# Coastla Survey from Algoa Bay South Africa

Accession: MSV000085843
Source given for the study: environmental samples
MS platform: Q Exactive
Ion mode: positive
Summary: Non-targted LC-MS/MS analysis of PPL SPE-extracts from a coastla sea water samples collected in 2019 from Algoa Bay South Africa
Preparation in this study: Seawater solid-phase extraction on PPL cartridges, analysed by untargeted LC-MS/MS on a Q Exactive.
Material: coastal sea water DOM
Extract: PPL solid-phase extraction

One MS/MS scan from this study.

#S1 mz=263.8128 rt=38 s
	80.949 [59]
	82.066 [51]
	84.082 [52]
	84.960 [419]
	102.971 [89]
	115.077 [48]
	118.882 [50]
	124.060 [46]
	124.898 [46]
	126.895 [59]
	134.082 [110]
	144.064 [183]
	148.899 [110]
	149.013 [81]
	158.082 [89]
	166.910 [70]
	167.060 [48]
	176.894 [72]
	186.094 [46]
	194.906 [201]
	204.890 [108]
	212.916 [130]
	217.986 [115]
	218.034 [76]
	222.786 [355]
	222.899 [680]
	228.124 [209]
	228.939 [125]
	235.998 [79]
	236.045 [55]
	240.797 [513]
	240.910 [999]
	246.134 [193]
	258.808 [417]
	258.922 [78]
Reads as inorganic or metal-containing ion.
